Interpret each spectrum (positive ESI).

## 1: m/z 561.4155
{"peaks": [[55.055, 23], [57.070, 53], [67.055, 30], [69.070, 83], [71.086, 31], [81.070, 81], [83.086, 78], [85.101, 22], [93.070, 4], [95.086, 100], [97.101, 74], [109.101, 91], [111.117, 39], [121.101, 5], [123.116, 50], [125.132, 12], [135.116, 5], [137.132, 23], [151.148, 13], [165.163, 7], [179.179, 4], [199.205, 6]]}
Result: Tentative composition C31H61O6S+. Another ion of the same compound would help confirm this. Retention 1521 s.

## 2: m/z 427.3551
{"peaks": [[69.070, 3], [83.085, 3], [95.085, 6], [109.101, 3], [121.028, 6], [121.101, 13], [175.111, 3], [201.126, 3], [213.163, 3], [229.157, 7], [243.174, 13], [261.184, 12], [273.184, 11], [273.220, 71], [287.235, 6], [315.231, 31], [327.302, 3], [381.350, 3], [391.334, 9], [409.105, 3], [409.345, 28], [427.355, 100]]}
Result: Composition C29H47O2+; not identified further. Retention 1531 s.

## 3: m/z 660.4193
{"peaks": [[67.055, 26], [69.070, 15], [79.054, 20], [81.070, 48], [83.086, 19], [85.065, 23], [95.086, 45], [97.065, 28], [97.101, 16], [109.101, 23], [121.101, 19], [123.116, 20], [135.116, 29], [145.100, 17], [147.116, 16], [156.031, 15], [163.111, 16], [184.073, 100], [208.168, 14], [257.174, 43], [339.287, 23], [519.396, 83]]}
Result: Tentative composition C34H63NO9P+. Retention 1552 s.

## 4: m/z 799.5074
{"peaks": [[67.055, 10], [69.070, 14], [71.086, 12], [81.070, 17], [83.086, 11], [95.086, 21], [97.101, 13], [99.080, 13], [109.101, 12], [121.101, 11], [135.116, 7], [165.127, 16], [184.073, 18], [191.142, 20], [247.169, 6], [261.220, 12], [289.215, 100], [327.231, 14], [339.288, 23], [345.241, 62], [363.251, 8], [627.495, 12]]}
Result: By mass alone: 95.086 C7H11+, 81.070 C6H9+, 69.070 C5H9+. Formula: undetermined. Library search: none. Retention 1537 s.

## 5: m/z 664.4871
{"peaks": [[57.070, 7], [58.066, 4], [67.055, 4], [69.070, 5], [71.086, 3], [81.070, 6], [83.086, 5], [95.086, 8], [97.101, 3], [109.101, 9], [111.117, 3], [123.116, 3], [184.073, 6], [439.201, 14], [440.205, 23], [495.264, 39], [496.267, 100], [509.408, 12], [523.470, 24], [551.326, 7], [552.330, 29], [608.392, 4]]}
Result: Precursor loses C2H8NO4P to 523.470. Composition C35H71NO8P+; not identified further. Some main peaks are unassigned, so the spectrum may be mixed. Retention 1538 s.

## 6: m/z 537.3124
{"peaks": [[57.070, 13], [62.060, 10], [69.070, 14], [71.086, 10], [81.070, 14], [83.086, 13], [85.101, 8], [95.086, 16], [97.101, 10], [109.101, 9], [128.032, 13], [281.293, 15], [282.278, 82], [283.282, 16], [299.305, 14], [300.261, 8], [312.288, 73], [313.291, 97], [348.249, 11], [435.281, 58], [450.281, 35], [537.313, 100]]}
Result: Composition C26H46N2NaO8+; not identified further. Retention 1529 s.

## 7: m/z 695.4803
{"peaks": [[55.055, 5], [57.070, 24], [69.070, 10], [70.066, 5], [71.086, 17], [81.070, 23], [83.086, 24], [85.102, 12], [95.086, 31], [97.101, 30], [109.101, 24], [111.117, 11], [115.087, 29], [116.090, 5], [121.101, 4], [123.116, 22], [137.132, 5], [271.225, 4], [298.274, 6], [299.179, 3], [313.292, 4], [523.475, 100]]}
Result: By mass alone: 115.087 C5H11N2O+, 97.101 C7H13+, 95.086 C7H11+. Formula candidates: C38H67N2O9+, score 0.54. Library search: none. Retention 1532 s.

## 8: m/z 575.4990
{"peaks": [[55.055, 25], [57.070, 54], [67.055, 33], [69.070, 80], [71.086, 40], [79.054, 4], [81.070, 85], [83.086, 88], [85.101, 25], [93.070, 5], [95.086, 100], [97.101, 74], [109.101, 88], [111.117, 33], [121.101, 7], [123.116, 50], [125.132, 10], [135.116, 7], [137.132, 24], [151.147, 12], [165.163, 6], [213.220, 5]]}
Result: Main product ions: 109.101 C8H13+, 95.086 C7H11+, 83.086 C6H11+, 81.070 C6H9+. C37H67O4+; most likely C37H68O5 as [M+H-H2O]+. No structure assigned. Retention 1551 s.

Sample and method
Organism or sample type: Maribacter aestuarii
Acquired on: Q Exactive Plus
Preparation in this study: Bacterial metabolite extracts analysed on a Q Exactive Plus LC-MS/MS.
Material: bacterial metabolite extract
Setting: Wadden Sea isolate
Study: microbeMASST submission MPI Bremen
Keywords: Bacteria, Metabolite extract
